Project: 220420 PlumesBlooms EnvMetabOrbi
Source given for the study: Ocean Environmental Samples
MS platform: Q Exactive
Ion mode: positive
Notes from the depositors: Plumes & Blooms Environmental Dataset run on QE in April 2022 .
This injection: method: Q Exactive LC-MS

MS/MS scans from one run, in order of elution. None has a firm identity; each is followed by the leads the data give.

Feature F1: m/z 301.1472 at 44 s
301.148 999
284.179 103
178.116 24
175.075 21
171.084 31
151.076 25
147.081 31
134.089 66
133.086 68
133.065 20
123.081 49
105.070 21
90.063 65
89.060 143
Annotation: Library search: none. No confident formula. By mass alone: 151.076 C9H11O2+, 123.081 C8H11O+, 105.070 C8H9+, 89.060 C4H9O2+. Commonly read as 89.060 (polyethylene glycol unit), though other structures fit.

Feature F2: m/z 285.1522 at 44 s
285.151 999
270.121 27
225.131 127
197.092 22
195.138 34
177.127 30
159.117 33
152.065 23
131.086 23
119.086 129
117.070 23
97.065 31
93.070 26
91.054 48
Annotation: Ion formula probably C15H25O3S+. (p = 0.85).
Peaks: m/z 91.054 C7H7+ | m/z 93.070 C7H9+ | m/z 97.065 C6H9O+ | m/z 117.070 C9H9+ | m/z 119.086 C9H11+ | m/z 131.086 C10H11+ | m/z 152.065 C9H12S+• | m/z 177.127 C12H17O+ | m/z 195.138 C12H19O2+ (loss of C3H6OS) | m/z 225.131 C13H21OS+ (loss of C2H4O2) | m/z 285.151 C15H25O3S+ precursor

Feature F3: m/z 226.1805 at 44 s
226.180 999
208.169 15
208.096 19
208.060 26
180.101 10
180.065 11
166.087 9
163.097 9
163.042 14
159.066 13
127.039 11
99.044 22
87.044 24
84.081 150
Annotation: C13H24NO2+; most likely C13H23NO2 as [M+H]+. No structure assigned. (p = 0.80).
Peaks: m/z 84.081 C5H10N+ | m/z 87.044 C4H7O2+ | m/z 99.044 C5H7O2+ | m/z 208.169 C13H22NO+ (loss of H2O) | m/z 226.180 C13H24NO2+ precursor

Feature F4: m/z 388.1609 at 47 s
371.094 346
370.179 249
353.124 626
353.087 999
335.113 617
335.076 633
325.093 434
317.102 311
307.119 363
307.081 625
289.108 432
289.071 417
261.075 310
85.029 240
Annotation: C17H26NO9+; most likely C17H22O9 as [M+NH4]+. No structure assigned. (p = 0.87).
Peaks: m/z 85.029 C4H5O2+ | m/z 261.075 C14H13O5+ | m/z 289.071 C15H13O6+ (loss of C2H13NO3) | m/z 289.108 C16H17O5+ (loss of CH9NO4) | m/z 307.081 C15H15O7+ (loss of C2H11NO2) | m/z 307.119 C16H19O6+ (loss of CH7NO3) | m/z 317.102 C17H17O6+ (loss of H9NO3) | m/z 335.113 C17H19O7+ (loss of 2 H2O + NH3)

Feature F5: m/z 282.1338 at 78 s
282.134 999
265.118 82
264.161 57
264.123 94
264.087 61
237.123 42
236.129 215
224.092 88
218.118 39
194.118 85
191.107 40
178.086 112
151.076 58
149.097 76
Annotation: C14H20NO5+; most likely C14H19NO5 as [M+H]+. No structure assigned. (p = 0.87).
Structure candidates for C14H19NO5 [M+H]+, most likely first: CC(=O)C=CC=C(C)C1CNC(C(=O)O)C1CC(=O)O (in silico) (0.22) | none of these (0.78)
Peaks: m/z 149.097 C10H13O+ | m/z 151.076 C9H11O2+ | m/z 178.086 C10H12NO2+ | m/z 191.107 C12H15O2+ (loss of C2H5NO3) | m/z 194.118 C11H16NO2+ (loss of C3H4O3) | m/z 218.118 C13H16NO2+ (loss of CH2O2 + H2O) | m/z 224.092 C11H14NO4+ (loss of C3H6O) | m/z 236.129 C13H18NO3+ (loss of CH2O2) | m/z 264.123 C14H18NO4+ (loss of H2O) | m/z 282.134 C14H20NO5+ precursor

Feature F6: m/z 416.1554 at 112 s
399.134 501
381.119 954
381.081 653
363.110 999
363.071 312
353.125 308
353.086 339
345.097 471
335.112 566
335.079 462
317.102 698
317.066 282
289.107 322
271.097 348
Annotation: C18H26NO10+; most likely C18H22O10 as [M+NH4]+. No structure assigned. (p = 0.94).
Peaks: m/z 271.097 C16H15O4+ | m/z 289.107 C16H17O5+ | m/z 317.066 C16H13O7+ (loss of C2H13NO3) | m/z 317.102 C17H17O6+ (loss of CH9NO4) | m/z 335.112 C17H19O7+ (loss of CH7NO3) | m/z 345.097 C18H17O7+ (loss of H9NO3) | m/z 381.119 C18H21O9+ (loss of H2O + NH3)

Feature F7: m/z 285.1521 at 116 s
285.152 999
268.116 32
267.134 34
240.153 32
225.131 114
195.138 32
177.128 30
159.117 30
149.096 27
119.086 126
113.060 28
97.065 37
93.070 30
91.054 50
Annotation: Ion formula probably C15H25O3S+. (p = 0.85).
Peaks: m/z 91.054 C7H7+ | m/z 93.070 C7H9+ | m/z 97.065 C6H9O+ | m/z 113.060 C6H9O2+ | m/z 119.086 C9H11+ | m/z 149.096 C10H13O+ | m/z 177.128 C12H17O+ | m/z 195.138 C12H19O2+ (loss of C3H6OS) | m/z 225.131 C13H21OS+ (loss of C2H4O2) | m/z 285.152 C15H25O3S+ precursor

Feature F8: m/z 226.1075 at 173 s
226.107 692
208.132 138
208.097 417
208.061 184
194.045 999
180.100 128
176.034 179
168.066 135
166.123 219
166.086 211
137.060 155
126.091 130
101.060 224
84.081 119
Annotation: C11H16NO4+; most likely C11H15NO4 as [M+H]+. No structure assigned.

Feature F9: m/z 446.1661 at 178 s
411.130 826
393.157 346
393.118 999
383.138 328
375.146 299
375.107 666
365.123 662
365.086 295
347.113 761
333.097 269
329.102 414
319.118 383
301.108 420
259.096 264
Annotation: C19H28NO11+; most likely C19H24O11 as [M+NH4]+. No structure assigned. (p = 0.89).
Peaks: m/z 301.108 C17H17O5+ | m/z 319.118 C17H19O6+ | m/z 329.102 C18H17O6+ | m/z 333.097 C17H17O7+ | m/z 347.113 C18H19O7+ (loss of CH9NO4) | m/z 365.123 C18H21O8+ (loss of CH7NO3) | m/z 375.107 C19H19O8+ (loss of H9NO3) | m/z 393.118 C19H21O9+ (loss of 2 H2O + NH3)

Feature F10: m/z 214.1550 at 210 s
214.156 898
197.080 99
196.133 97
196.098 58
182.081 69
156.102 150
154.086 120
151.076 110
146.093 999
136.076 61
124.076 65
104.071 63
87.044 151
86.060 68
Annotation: Ion formula probably C10H20N3O2+. This spectrum alone may not be enough to confirm it. (p = 0.84).
Structure candidates for C10H19N3O2 [M+H]+, most likely first: CC(C)=CCNC(N)=NCCCC(=O)O (0.15) | N-(3-carboxypropyl)-N-(3-methyl-2-butenyl) guanidine, CC(C)=CCN(CCCC(=O)O)C(=N)N (0.07) | CC(C)=CCOC(=O)CCCN=C(N)N (in silico) (0.04) | none of these (0.74)
Peaks: m/z 86.060 C4H8NO+ | m/z 87.044 C4H7O2+ | m/z 104.071 C4H10NO2+ | m/z 124.076 C7H10NO+ (loss of C3H10N2O) | m/z 136.076 C8H10NO+ (loss of C2H10N2O) | m/z 146.093 C5H12N3O2+ (loss of C5H8) | m/z 154.086 C8H12NO2+ (loss of C2H8N2) | m/z 156.102 C8H14NO2+ (loss of C2H6N2) | m/z 214.156 C10H20N3O2+ precursor

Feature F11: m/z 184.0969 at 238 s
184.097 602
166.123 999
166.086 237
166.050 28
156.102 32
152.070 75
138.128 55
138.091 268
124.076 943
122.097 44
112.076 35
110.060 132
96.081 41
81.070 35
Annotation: Composition C9H14NO3+; not identified further. (p = 1.00).
Peaks: m/z 96.081 C6H10N+ (loss of C3H4O3) | m/z 110.060 C6H8NO+ (loss of C3H6O2) | m/z 122.097 C8H12N+ (loss of CH2O3) | m/z 124.076 C7H10NO+ (loss of C2H4O2) | m/z 138.091 C8H12NO+ (loss of CH2O2) | m/z 152.070 C8H10NO2+ (loss of CH4O) | m/z 166.086 C9H12NO2+ (loss of H2O) | m/z 184.097 C9H14NO3+ precursor

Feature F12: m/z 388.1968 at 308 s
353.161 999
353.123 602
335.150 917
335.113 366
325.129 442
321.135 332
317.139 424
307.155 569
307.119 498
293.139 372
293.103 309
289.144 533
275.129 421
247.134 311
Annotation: Composition C18H30NO8+; not identified further. (p = 1.00).
Peaks: m/z 247.134 C15H19O3+ | m/z 275.129 C16H19O4+ | m/z 289.144 C17H21O4+ (loss of CH9NO4) | m/z 293.103 C15H17O6+ (loss of C3H13NO2) | m/z 293.139 C16H21O5+ (loss of C2H9NO3) | m/z 307.119 C16H19O6+ (loss of C2H11NO2) | m/z 307.155 C17H23O5+ (loss of CH7NO3) | m/z 317.139 C18H21O5+ (loss of H9NO3) | m/z 325.129 C16H21O7+ (loss of C2H9NO)

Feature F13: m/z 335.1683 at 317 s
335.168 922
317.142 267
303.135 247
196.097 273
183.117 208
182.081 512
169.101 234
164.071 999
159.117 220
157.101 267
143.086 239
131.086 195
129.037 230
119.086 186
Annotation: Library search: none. No confident formula. By mass alone: 169.101 C13H13+, 157.101 C12H13+, 143.086 C11H11+, 131.086 C10H11+, 119.086 C9H11+.

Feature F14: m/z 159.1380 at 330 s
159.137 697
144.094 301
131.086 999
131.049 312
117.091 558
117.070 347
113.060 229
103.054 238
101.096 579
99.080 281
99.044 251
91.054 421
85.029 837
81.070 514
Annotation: C9H19O2+; most likely C9H18O2 as [M+H]+. No structure assigned.

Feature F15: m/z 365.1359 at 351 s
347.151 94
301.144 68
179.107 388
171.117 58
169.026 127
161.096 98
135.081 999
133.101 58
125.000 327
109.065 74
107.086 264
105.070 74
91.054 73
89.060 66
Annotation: Ion formula probably C20H22NaO5+. This spectrum alone may not be enough to confirm it. (p = 0.56).
Peaks: m/z 91.054 C7H7+ | m/z 105.070 C8H9+ | m/z 107.086 C8H11+ | m/z 109.065 C7H9O+ | m/z 161.096 C11H13O+ | m/z 169.026 C9H6NaO2+ | m/z 171.117 C13H15+ | m/z 179.107 C11H15O2+ | m/z 301.144 C18H21O4+ (loss of C2HNaO)

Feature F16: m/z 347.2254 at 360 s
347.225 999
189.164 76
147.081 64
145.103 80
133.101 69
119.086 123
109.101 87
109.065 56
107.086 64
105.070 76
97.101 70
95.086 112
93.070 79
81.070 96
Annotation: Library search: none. Ranked ion formulas (unconfirmed): C18H35O4S+ 0.14. By mass alone: 119.086 C9H11+, 109.101 C8H13+, 109.065 C7H9O+, 107.086 C8H11+, 105.070 C8H9+, 97.101 C7H13+, 95.086 C7H11+, 93.070 C7H9+, 81.070 C6H9+.

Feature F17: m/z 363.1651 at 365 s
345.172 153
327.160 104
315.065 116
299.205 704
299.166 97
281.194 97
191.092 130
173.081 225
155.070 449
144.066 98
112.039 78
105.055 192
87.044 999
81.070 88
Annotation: C16H27O9+; most likely C16H26O9 as [M+H]+. No structure assigned. (p = 0.74).
Structure candidates, most likely first: CC(O)CC(=O)OC(C)CC(=O)OC(C)CC(=O)OC(C)CC(=O)O as [M+H]+ (0.26) | CC(O)CC(=O)OCC(OC(=O)CC(C)O)C(CO)OC(=O)CC(C)O as [M+H-H2O]+ (0.04) | CC(O)CC(=O)OCC(O)C(COC(=O)CC(C)O)OC(=O)CC(C)O as [M+H-H2O]+ (0.04) | none of these (0.66)
Peaks: m/z 81.070 C6H9+ | m/z 87.044 C4H7O2+ | m/z 105.055 C4H9O3+ | m/z 155.070 C8H11O3+ | m/z 173.081 C8H13O4+ | m/z 191.092 C8H15O5+

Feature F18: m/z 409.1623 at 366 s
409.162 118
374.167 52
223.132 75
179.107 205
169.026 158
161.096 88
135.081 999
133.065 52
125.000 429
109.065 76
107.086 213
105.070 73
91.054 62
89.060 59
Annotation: [M+H]+ of C17H29O9P; a weak lead is Cc1ccc(OCCOCCOCCOCCOCCOP(=O)(O)O)cc1 or something close to it. Likely class: Phenol ethers. (p = 0.52).
Structure candidates for C17H29O9P [M+H]+, most likely first: Cc1ccc(OCCOCCOCCOCCOCCOP(=O)(O)O)cc1 (0.16) | none of these (0.84)
Peaks: m/z 89.060 C4H9O2+ | m/z 91.054 C7H7+ | m/z 105.070 C8H9+ | m/z 107.086 C8H11+ | m/z 109.065 C7H9O+ | m/z 125.000 C2H6O4P+ | m/z 133.065 C9H9O+ | m/z 161.096 C11H13O+ | m/z 169.026 C4H10O5P+ | m/z 179.107 C11H15O2+ | m/z 409.162 C17H30O9P+ precursor

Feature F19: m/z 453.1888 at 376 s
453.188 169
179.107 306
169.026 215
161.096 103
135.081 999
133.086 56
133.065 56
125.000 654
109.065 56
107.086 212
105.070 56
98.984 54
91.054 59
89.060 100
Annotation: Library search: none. Ranked ion formulas (unconfirmed): C19H34O10P+ 0.42; C24H30NaO7+ 0.12. By mass alone: 109.065 C7H9O+, 107.086 C8H11+, 105.070 C8H9+, 91.054 C7H7+, 89.060 C4H9O2+.

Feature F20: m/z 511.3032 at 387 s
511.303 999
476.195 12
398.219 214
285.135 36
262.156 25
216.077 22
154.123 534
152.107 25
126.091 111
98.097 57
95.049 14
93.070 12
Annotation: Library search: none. No confident formula. By mass alone: 154.123 C9H16NO+, 126.091 C7H12NO+, 98.097 C6H12N+.

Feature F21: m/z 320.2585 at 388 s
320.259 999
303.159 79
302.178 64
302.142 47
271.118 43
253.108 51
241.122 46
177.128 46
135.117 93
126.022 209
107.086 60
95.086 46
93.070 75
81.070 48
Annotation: Ion formula probably C20H34NO2+. (p = 0.85).
Peaks: m/z 81.070 C6H9+ | m/z 93.070 C7H9+ | m/z 95.086 C7H11+ | m/z 107.086 C8H11+ | m/z 135.117 C10H15+ | m/z 177.128 C12H17O+ | m/z 320.259 C20H34NO2+ precursor

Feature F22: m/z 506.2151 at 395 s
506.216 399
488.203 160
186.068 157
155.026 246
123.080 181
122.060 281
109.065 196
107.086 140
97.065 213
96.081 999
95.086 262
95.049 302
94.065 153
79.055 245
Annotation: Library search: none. Ranked ion formulas (unconfirmed): C22H37NO10P+ 0.88. If C22H37NO10P+: peaks explained: 123.080 C8H11O+, 122.060 C7H8NO+, 109.065 C7H9O+, 107.086 C8H11+, 97.065 C6H9O+, 96.081 C6H10N+, 95.086 C7H11+, 95.049 C6H7O+, 94.065 C6H8N+, 79.055 C6H7+.

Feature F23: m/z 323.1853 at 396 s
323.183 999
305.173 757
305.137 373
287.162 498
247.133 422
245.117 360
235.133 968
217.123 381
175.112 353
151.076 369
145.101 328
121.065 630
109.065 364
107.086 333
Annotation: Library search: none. No confident formula. By mass alone: 151.076 C9H11O2+, 121.065 C8H9O+, 109.065 C7H9O+, 107.086 C8H11+.

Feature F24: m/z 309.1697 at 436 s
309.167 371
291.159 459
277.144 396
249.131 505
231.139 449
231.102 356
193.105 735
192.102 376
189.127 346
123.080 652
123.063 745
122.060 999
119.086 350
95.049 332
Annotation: Ion formula probably C17H25O5+. (p = 0.79).
Peaks: m/z 95.049 C6H7O+ | m/z 119.086 C9H11+ | m/z 123.080 C8H11O+ | m/z 189.127 C13H17O+ | m/z 231.102 C14H15O3+ (loss of C3H10O2) | m/z 277.144 C16H21O4+ (loss of CH4O) | m/z 291.159 C17H23O4+ (loss of H2O) | m/z 309.167 C17H25O5+ precursor

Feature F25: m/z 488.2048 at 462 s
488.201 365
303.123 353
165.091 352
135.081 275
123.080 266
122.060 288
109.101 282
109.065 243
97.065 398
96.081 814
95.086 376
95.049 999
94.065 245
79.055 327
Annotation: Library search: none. Ranked ion formulas (unconfirmed): C22H35NO9P+ 0.73; C27H31NNaO6+ 0.23. The first would be C22H34NO9P as [M+H]+. If C22H35NO9P+: peaks explained: 303.123 C17H19O5+, 165.091 C10H13O2+, 123.080 C8H11O+, 122.060 C7H8NO+, 109.101 C8H13+, 109.065 C7H9O+, 97.065 C6H9O+, 96.081 C6H10N+, 95.086 C7H11+, 95.049 C6H7O+, 94.065 C6H8N+, 79.055 C6H7+.

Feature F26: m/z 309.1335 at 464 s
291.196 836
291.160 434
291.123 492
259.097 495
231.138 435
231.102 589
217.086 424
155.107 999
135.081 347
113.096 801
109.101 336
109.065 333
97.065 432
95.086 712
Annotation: C16H21O6+; most likely C16H20O6 as [M+H]+. No structure assigned. (p = 0.83).
Peaks: m/z 95.086 C7H11+ | m/z 97.065 C6H9O+ | m/z 109.065 C7H9O+ | m/z 109.101 C8H13+ | m/z 113.096 C7H13O+ | m/z 155.107 C9H15O2+ | m/z 217.086 C13H13O3+ (loss of C3H8O3) | m/z 231.102 C14H15O3+ (loss of C2H6O3) | m/z 231.138 C15H19O2+ (loss of CH2O4) | m/z 259.097 C15H15O4+ (loss of CH6O2) | m/z 291.123 C16H19O5+ (loss of H2O)

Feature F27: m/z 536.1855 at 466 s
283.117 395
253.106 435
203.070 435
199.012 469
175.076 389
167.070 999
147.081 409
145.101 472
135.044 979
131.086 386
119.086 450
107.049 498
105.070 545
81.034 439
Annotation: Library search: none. Ranked ion formulas (unconfirmed): C17H35N3O14P+ 0.26; C18H35ClN3O13+ 0.11; C28H30N3O6S+ 0.08. By mass alone: 167.070 C9H11O3+, 131.086 C10H11+, 119.086 C9H11+, 107.049 C7H7O+, 105.070 C8H9+, 81.034 C5H5O+.

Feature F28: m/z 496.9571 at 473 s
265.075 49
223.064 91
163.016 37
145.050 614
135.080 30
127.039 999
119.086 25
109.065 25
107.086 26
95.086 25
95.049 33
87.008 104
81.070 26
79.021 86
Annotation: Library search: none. No confident formula. By mass alone: 145.050 C6H9O4+, 127.039 C6H7O3+, 87.008 C3H3O3+.

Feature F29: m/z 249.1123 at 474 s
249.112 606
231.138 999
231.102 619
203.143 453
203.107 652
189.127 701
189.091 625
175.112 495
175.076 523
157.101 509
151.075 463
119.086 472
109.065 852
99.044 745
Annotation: Composition C14H17O4+; not identified further. (p = 1.00).
Peaks: m/z 99.044 C5H7O2+ | m/z 109.065 C7H9O+ | m/z 119.086 C9H11+ | m/z 151.075 C9H11O2+ (loss of C5H6O2) | m/z 157.101 C12H13+ (loss of C2H4O4) | m/z 175.076 C11H11O2+ (loss of C3H6O2) | m/z 175.112 C12H15O+ (loss of C2H2O3) | m/z 189.091 C12H13O2+ (loss of C2H4O2) | m/z 203.107 C13H15O2+ (loss of CH2O2) | m/z 231.102 C14H15O3+ (loss of H2O) | m/z 249.112 C14H17O4+ precursor
